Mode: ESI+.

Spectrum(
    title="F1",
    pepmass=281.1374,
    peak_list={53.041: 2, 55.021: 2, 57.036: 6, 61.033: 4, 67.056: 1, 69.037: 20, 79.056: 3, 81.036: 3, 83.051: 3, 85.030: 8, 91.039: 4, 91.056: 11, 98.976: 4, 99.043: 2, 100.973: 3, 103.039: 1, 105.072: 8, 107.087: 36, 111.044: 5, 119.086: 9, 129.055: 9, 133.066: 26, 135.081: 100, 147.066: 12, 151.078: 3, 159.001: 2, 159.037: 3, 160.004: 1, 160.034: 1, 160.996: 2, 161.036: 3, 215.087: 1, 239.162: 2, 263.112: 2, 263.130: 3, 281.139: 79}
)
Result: Ion formula probably C15H21O5+. A better scan would help confirm this. Confidence 0.84. Eluted at 0.6 min.
Annotated peaks: m/z 91.039 C3H7O3+ (C12H14O2 lost); m/z 111.044 C6H7O2+ (C9H14O3 lost); m/z 119.086 C9H11+ (C6H10O5 lost); m/z 129.055 C6H9O3+ (C9H12O2 lost); m/z 135.081 C9H11O+ (C6H10O4 lost); m/z 147.066 C6H11O4+ (C9H10O lost); m/z 281.139 C15H21O5+ (precursor)

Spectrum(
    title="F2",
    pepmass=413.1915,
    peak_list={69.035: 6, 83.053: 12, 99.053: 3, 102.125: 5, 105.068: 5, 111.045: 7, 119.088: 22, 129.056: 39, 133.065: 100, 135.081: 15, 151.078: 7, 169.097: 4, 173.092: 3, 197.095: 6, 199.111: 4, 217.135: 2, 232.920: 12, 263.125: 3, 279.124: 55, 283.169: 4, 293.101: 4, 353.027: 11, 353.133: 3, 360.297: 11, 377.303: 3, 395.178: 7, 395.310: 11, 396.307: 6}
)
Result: Small ions: 135.081 C9H11O+, 111.045 C6H7O2+. Formula: undetermined. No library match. Eluted at 0.6 min.

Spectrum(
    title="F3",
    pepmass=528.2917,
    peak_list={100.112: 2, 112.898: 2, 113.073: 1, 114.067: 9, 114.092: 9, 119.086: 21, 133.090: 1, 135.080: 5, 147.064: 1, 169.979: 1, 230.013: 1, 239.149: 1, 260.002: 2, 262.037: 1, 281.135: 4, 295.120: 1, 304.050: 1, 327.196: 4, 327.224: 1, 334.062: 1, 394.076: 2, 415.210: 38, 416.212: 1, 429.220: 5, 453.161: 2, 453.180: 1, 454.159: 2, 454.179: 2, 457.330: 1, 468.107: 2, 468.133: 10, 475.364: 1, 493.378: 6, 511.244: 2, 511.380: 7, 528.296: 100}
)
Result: Small ions: 119.086 C9H11+, 114.092 C6H12NO+, 100.112 C6H14N+. Formula: undetermined. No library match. Eluted at 0.7 min.

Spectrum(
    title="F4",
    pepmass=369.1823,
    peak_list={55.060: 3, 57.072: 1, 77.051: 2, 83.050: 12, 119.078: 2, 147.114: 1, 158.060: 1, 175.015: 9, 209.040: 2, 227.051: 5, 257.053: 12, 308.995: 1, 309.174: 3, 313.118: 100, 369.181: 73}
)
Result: Ion formula probably C21H25N2O4+. Confidence 0.73. Eluted at 0.8 min.
Annotated peaks: m/z 83.050 C5H7O+; m/z 313.118 C17H17N2O4+ (C4H8 lost); m/z 369.181 C21H25N2O4+ (precursor)

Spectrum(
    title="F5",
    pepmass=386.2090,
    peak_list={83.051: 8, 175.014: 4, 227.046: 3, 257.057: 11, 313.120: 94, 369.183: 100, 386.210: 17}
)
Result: Ion formula probably C19H33NO5P+. Confidence 0.57. Eluted at 0.8 min.
Annotated peaks: m/z 257.057 C11H14O5P+ (C8H19N lost); m/z 313.120 C15H22O5P+ (C4H11N lost); m/z 369.183 C19H30O5P+ (NH3 lost); m/z 386.210 C19H33NO5P+ (precursor)

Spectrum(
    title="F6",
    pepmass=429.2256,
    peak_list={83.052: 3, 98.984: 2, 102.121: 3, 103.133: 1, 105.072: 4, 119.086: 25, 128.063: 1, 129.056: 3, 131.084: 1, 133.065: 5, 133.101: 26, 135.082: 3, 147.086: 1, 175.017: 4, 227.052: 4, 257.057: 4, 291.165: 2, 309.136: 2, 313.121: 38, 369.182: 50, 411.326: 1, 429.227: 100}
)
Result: Small ions: 133.101 C10H13+, 119.086 C9H11+. Formula: undetermined. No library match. Eluted at 0.8 min.

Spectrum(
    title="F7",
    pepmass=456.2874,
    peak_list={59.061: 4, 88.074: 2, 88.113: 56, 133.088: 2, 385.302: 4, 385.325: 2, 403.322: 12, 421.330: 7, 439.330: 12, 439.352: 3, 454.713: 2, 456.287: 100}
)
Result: Small ions: 88.113 C5H14N+, 59.061 C2H7N2+. Formula: undetermined. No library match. Eluted at 0.8 min.

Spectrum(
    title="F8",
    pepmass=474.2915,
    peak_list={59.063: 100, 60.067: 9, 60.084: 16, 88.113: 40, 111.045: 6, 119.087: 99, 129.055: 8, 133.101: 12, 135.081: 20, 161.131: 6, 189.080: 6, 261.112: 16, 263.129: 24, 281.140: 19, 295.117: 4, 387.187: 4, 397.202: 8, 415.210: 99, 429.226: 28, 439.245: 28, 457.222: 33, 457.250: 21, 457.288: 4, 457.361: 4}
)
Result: Small ions: 133.101 C10H13+, 119.087 C9H11+, 111.045 C6H7O2+. Formula: undetermined. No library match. Eluted at 0.8 min.

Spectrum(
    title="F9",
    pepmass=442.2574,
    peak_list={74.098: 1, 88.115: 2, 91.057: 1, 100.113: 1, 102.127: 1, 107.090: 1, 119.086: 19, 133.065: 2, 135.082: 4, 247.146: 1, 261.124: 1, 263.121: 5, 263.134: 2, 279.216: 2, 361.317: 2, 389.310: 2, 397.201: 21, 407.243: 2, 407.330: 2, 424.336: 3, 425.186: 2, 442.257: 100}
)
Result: Ion formula probably C26H36NO5+. Another ion of the same compound would help confirm this. Confidence 0.56. Eluted at 0.8 min.
Annotated peaks: m/z 100.113 C6H14N+; m/z 119.086 C9H11+; m/z 133.065 C9H9O+; m/z 397.201 C24H29O5+ (C2H7N lost); m/z 442.257 C26H36NO5+ (precursor)

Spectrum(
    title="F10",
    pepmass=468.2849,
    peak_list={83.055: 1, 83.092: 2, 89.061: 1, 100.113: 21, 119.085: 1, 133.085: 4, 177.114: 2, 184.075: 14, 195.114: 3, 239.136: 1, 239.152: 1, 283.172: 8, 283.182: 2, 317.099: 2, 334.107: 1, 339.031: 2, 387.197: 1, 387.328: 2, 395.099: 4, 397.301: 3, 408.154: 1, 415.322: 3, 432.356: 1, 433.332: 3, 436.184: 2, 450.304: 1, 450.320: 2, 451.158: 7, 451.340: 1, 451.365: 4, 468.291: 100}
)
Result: Small ions: 119.085 C9H11+, 100.113 C6H14N+. Formula: undetermined. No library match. Eluted at 0.8 min.

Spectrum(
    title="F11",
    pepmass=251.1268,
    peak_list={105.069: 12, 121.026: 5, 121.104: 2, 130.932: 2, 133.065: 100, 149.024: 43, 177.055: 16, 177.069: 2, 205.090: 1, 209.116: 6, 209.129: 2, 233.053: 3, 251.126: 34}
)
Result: C14H19O4+; most likely C14H18O4 as [M+H]+. No structure assigned. Confidence 0.80. Eluted at 0.9 min.
Annotated peaks: m/z 105.069 C8H9+ (C6H10O4 lost); m/z 133.065 C9H9O+ (C5H10O3 lost); m/z 149.024 C8H5O3+ (C6H14O lost); m/z 177.055 C10H9O3+ (C4H10O lost); m/z 251.126 C14H19O4+ (precursor)

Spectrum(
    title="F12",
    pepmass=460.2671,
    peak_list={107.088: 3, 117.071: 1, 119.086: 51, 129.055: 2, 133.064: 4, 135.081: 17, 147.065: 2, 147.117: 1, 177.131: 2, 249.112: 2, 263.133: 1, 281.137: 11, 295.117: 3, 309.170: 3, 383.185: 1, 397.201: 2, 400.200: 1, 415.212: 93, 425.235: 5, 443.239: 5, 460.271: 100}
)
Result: Ion formula probably C26H38NO6+. Confidence 0.59. Eluted at 0.9 min.
Annotated peaks: m/z 119.086 C9H11+; m/z 133.064 C9H9O+; m/z 135.081 C9H11O+; m/z 415.212 C24H31O6+ (C2H7N lost); m/z 425.235 C26H33O5+ (H2O + NH3 lost); m/z 460.271 C26H38NO6+ (precursor)

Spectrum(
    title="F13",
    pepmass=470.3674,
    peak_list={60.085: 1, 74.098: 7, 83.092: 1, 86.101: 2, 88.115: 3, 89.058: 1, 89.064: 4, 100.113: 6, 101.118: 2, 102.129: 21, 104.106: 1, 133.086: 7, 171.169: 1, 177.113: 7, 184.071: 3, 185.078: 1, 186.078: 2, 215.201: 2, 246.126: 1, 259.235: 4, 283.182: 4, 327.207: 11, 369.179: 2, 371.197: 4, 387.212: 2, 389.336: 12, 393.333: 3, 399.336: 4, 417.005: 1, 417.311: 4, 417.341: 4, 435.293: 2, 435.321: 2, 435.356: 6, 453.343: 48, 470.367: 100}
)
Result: Ion formula probably C23H52NO8+. A better scan would help confirm this. Confidence 0.74. Eluted at 0.9 min.
Annotated peaks: m/z 133.086 C6H13O3+; m/z 177.113 C8H17O4+; m/z 453.343 C23H49O8+ (NH3 lost); m/z 470.367 C23H52NO8+ (precursor)

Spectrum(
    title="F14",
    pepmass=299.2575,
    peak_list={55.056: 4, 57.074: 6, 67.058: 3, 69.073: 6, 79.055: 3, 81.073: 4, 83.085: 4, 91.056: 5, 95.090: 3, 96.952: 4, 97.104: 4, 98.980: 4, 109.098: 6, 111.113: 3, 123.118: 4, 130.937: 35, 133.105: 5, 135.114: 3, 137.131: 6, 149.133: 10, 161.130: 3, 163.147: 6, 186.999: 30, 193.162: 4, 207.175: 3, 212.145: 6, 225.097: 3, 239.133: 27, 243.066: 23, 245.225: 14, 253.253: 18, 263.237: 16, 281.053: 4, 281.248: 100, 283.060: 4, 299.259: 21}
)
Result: C18H35O3+; most likely C18H34O3 as [M+H]+. No structure assigned. A better scan would help confirm this. Confidence 0.77. Eluted at 0.9 min.
Structure candidates for C18H34O3 [M+H]+, most likely first: 10-Oxooctadecanoic acid, CCCCCCCCC(=O)CCCCCCCCC(=O)O, p=12%; 12-Oxooctadecanoic acid, CCCCCCC(=O)CCCCCCCCCCC(=O)O, p=6%; 4-Oxooctadecanoic acid, CCCCCCCCCCCCCCC(=O)CCC(=O)O, p=3%; something else, p=79%
Annotated peaks: m/z 149.133 C11H17+ (C7H18O3 lost); m/z 253.253 C17H33O+ (CH2O2 lost); m/z 263.237 C18H31O+ (2 H2O lost); m/z 281.248 C18H33O2+ (H2O lost); m/z 299.259 C18H35O3+ (precursor)

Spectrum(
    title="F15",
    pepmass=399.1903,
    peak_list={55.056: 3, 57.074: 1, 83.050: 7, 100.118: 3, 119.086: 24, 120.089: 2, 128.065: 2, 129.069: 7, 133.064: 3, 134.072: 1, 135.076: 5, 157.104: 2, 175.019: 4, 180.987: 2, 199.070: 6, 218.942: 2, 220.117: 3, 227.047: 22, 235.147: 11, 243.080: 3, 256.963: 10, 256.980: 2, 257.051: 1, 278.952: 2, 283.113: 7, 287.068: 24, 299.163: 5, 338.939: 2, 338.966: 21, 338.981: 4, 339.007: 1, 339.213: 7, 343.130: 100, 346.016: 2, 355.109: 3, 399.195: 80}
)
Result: Losses from the precursor: C4H8 to 343.130. Small ions: 119.086 C9H11+, 83.050 C5H7O+. Tentative formulas, best first: C22H27N2O5+ (69% of fragment height). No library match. Eluted at 0.9 min.

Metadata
Source: Rattus norvegicus
Sample metadata: method: RP LC-QTOF; material: plasma
Data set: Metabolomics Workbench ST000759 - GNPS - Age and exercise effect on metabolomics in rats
